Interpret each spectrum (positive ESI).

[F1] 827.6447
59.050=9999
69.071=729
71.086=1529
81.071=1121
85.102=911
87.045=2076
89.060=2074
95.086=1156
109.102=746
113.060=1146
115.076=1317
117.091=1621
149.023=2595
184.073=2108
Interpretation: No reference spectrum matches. No confident formula. By mass alone: 89.060 C4H9O2+, 87.045 C4H7O2+, 85.102 C6H13+, 81.071 C6H9+, 71.086 C5H11+, 69.071 C5H9+, 59.050 C3H7O+. Often a marker: 89.060 (polyethylene glycol unit); isomers are possible. Observed at 3150 s.

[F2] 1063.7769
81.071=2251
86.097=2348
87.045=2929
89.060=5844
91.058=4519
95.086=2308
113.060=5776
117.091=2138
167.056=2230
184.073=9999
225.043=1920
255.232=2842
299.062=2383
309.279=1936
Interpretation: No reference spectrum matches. No confident formula. By mass alone: 89.060 C4H9O2+, 87.045 C4H7O2+, 86.097 C5H12N+, 81.071 C6H9+. Often a marker: 89.060 (polyethylene glycol unit); isomers are possible. Observed at 3152 s.

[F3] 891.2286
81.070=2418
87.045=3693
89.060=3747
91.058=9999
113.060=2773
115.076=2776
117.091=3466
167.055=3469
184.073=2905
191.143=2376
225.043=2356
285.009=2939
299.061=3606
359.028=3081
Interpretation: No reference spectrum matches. No confident formula. By mass alone: 89.060 C4H9O2+, 87.045 C4H7O2+. Often a marker: 89.060 (polyethylene glycol unit); isomers are possible. Observed at 3152 s.

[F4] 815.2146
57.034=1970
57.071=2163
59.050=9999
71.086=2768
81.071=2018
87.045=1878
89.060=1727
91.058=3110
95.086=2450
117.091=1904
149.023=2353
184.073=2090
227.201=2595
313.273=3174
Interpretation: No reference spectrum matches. No confident formula. By mass alone: 89.060 C4H9O2+, 87.045 C4H7O2+, 81.071 C6H9+, 71.086 C5H11+, 59.050 C3H7O+, 57.071 C4H9+, 57.034 C3H5O+. Often a marker: 89.060 (polyethylene glycol unit); isomers are possible. Observed at 3153 s.

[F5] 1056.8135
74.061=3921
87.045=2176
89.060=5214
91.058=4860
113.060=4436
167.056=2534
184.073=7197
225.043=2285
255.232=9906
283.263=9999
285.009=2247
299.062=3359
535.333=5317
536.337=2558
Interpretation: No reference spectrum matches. No confident formula. By mass alone: 89.060 C4H9O2+, 87.045 C4H7O2+, 74.061 C3H8NO+. Often a marker: 89.060 (polyethylene glycol unit); isomers are possible. Observed at 3153 s.

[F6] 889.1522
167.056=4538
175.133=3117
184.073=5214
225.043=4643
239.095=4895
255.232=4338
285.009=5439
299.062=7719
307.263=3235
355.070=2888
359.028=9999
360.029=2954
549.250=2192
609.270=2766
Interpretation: Likely siloxane background ion. Observed at 3155 s.

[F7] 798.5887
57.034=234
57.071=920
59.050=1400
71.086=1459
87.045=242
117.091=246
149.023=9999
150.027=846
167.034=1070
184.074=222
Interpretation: [2M+NH4]+ of C24H38O4; a weak lead is Dioctyl Phthalate, CCCCCCCCOC(=O)c1ccccc1C(=O)OCCCCCCCC or something close to it. Another ion of the same compound would help confirm this. Observed at 3155 s.
Peak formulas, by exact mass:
- 57.071 C4H9+
- 59.050 C3H7O+
- 71.086 C5H11+
- 167.034 C8H7O4+

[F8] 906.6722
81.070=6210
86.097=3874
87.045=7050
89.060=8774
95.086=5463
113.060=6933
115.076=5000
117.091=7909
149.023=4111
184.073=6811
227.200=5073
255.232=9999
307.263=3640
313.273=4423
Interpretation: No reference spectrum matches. No confident formula. By mass alone: 89.060 C4H9O2+, 87.045 C4H7O2+, 86.097 C5H12N+, 81.070 C6H9+. Often a marker: 89.060 (polyethylene glycol unit); isomers are possible. Observed at 3156 s.

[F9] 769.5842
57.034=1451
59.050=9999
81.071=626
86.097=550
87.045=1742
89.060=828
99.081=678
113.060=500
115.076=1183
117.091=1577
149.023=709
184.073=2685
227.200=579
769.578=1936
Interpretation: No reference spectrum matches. No confident formula. By mass alone: 89.060 C4H9O2+, 87.045 C4H7O2+, 86.097 C5H12N+, 81.071 C6H9+, 59.050 C3H7O+, 57.034 C3H5O+. Observed at 3157 s.

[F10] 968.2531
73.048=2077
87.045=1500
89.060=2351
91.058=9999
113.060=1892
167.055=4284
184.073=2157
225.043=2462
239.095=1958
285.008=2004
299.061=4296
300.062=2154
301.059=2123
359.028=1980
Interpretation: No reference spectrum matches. No confident formula. By mass alone: 89.060 C4H9O2+, 87.045 C4H7O2+. Often a marker: 89.060 (polyethylene glycol unit); isomers are possible. Observed at 3157 s.

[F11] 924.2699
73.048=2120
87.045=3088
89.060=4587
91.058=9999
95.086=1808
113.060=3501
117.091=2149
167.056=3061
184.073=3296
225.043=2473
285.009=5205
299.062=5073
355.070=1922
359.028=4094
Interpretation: Likely siloxane background ion. Observed at 3158 s.

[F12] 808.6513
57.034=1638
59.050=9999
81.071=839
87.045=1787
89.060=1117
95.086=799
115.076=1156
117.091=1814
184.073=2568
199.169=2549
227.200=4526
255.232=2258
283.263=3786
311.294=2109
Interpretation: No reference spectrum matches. No confident formula. By mass alone: 89.060 C4H9O2+, 87.045 C4H7O2+, 81.071 C6H9+, 59.050 C3H7O+, 57.034 C3H5O+. Observed at 3158 s.

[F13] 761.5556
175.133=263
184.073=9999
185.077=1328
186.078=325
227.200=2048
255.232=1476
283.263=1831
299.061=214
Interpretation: Tentatively the lipid SM 39:7;O2 (C44H77N2O6P, [M+H]+). Observed at 3159 s.
Peak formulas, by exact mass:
- 184.073 C5H15NO4P+
- 227.200 C14H27O2+
- 255.232 C16H31O2+
- 283.263 C18H35O2+

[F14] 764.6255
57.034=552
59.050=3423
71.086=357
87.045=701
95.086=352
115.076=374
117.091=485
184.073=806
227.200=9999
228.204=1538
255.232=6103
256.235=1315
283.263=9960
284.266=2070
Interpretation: Ion formula probably C42H86NO10+. Observed at 3160 s.
Peak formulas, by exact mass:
- 57.034 C3H5O+
- 59.050 C3H7O+
- 87.045 C4H7O2+
- 117.091 C6H13O2+
- 227.200 C14H27O2+
- 255.232 C16H31O2+
- 283.263 C18H35O2+
Chance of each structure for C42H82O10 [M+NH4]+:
- CCCCCCCCCCCCCCCC(=O)OCCOCCOCCOCCOCCOCCOCCOC(=O)CCCCCCCCCCC: 44%
- CCCCCCCCCCCCCC(=O)OCCOCCOCCOCCOCCOCCOCCOC(=O)CCCCCCCCCCCCC (in silico): 3%
- other: 53%

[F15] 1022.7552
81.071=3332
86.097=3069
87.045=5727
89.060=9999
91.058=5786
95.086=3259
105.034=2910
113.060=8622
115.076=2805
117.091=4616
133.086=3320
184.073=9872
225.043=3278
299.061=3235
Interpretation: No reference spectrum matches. No confident formula. By mass alone: 89.060 C4H9O2+, 87.045 C4H7O2+, 86.097 C5H12N+, 81.071 C6H9+. Often a marker: 89.060 (polyethylene glycol unit); isomers are possible. Observed at 3161 s.

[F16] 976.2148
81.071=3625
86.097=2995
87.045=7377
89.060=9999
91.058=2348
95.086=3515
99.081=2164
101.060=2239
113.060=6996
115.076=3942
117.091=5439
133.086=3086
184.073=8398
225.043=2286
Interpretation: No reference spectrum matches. No confident formula. By mass alone: 89.060 C4H9O2+, 87.045 C4H7O2+, 86.097 C5H12N+, 81.071 C6H9+. Often a marker: 89.060 (polyethylene glycol unit); isomers are possible. Observed at 3161 s.

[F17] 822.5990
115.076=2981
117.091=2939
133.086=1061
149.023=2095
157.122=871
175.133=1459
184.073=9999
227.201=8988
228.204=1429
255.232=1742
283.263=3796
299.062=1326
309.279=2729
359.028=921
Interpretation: Ion formula probably C47H85NO8P+. Likely class: Glycerophospholipids. Observed at 3163 s.
Peak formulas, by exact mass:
- 115.076 C6H11O2+
- 117.091 C6H13O2+
- 157.122 C9H17O2+
- 175.133 C9H19O3+
- 184.073 C5H15NO4P+
- 227.201 C14H27O2+
- 255.232 C16H31O2+
- 283.263 C18H35O2+
- 309.279 C20H37O2+

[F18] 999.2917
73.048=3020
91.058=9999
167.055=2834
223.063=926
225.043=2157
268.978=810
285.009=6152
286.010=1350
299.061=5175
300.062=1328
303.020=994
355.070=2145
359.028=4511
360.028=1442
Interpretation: Likely siloxane background ion. Observed at 3163 s.

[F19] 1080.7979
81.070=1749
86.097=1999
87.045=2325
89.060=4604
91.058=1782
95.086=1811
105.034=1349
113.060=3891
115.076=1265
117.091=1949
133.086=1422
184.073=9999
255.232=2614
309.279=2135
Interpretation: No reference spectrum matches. No confident formula. By mass alone: 89.060 C4H9O2+, 87.045 C4H7O2+, 86.097 C5H12N+, 81.070 C6H9+. Often a marker: 89.060 (polyethylene glycol unit); isomers are possible. Observed at 3164 s.

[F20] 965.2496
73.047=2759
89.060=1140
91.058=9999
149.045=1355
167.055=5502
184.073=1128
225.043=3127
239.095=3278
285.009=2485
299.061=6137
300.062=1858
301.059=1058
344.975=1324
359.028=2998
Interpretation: Likely siloxane background ion. Observed at 3164 s.

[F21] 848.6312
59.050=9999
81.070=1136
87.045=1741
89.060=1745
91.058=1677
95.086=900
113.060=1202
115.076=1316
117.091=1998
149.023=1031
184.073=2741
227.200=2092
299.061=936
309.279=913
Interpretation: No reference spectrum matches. No confident formula. By mass alone: 89.060 C4H9O2+, 87.045 C4H7O2+, 81.070 C6H9+, 59.050 C3H7O+. Often a marker: 89.060 (polyethylene glycol unit); isomers are possible. Observed at 3165 s.

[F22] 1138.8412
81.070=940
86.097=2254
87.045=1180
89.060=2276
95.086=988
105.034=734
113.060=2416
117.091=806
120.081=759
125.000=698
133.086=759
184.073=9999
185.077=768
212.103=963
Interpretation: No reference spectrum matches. No confident formula. By mass alone: 89.060 C4H9O2+, 87.045 C4H7O2+, 86.097 C5H12N+, 81.070 C6H9+. Often a marker: 89.060 (polyethylene glycol unit); isomers are possible. Observed at 3166 s.

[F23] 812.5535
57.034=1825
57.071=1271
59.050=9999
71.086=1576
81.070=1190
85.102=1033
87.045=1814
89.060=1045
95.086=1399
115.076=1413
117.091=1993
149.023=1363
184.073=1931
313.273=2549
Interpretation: Ion formula probably C44H78NO12+. This spectrum alone may not be enough to confirm it. Observed at 3170 s.
Peak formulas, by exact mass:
- 57.034 C3H5O+
- 57.071 C4H9+
- 59.050 C3H7O+
- 71.086 C5H11+
- 81.070 C6H9+
- 85.102 C6H13+
- 87.045 C4H7O2+
- 95.086 C7H11+
- 115.076 C6H11O2+
- 117.091 C6H13O2+
- 313.273 C19H37O3+
Chance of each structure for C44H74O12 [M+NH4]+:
- COC(=O)C(C)C1OC(CC2CC(OC)C(C)C3(O2)OC(C)(C2CCC(C)(C4OC(C5OC(COC(C)=O)(OC)C(C)CC5C)CC4C)O2)CC3C)CCC1C: 11%
- COC1CC(CC2CCC(C)C(C(C)C(=O)O)O2)OC2(OC(C)(C3CCC(C)(C4OC(C5OC(O)(COC(=O)C(C)C)C(C)CC5C)CC4C)O3)CC2C)C1C: 3%
- other: 86%

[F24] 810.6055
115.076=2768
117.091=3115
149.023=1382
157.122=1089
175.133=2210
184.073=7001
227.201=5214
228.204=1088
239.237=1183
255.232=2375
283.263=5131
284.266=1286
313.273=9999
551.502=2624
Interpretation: Ion formula probably C46H85NO8P+. This spectrum alone may not be enough to confirm it. Observed at 3170 s.
Peak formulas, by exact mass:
- 115.076 C6H11O2+
- 117.091 C6H13O2+
- 157.122 C9H17O2+
- 175.133 C9H19O3+
- 184.073 C5H15NO4P+
- 227.201 C14H27O2+
- 239.237 C16H31O+
- 255.232 C16H31O2+
- 283.263 C18H35O2+
- 313.273 C19H37O3+

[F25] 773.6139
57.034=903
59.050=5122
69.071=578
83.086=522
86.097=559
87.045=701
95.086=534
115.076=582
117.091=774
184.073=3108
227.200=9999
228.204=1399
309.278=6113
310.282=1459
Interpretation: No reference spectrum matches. No confident formula. By mass alone: 87.045 C4H7O2+, 86.097 C5H12N+, 83.086 C6H11+, 69.071 C5H9+, 59.050 C3H7O+, 57.034 C3H5O+. Observed at 3170 s.

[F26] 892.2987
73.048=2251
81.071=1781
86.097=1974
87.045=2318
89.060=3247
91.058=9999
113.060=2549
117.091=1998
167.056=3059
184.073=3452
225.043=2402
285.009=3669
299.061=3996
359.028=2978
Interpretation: Likely siloxane background ion. Observed at 3172 s.

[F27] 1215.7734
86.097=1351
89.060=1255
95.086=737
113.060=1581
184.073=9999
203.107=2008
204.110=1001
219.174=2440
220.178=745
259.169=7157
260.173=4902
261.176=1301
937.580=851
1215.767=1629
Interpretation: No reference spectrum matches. No confident formula. By mass alone: 89.060 C4H9O2+, 86.097 C5H12N+. Observed at 3174 s.

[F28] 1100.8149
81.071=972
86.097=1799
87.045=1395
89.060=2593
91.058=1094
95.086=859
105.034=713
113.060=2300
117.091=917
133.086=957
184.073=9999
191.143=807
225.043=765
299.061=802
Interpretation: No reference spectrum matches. No confident formula. By mass alone: 89.060 C4H9O2+, 87.045 C4H7O2+, 86.097 C5H12N+, 81.071 C6H9+. Often a marker: 89.060 (polyethylene glycol unit); isomers are possible. Observed at 3175 s.

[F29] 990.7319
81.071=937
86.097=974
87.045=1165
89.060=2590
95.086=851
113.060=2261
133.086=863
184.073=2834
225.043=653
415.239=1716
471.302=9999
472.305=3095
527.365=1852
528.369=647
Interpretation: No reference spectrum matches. No confident formula. By mass alone: 89.060 C4H9O2+, 87.045 C4H7O2+, 86.097 C5H12N+, 81.071 C6H9+. Often a marker: 89.060 (polyethylene glycol unit); isomers are possible. Observed at 3178 s.

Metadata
Organism or sample type: Theonella swinhoei
Acquired on: Q Exactive
Study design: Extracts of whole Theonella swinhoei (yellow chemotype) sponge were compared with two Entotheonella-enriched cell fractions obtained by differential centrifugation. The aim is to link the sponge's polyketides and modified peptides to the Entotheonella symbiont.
This injection: strain: yellow chemotype
Dataset: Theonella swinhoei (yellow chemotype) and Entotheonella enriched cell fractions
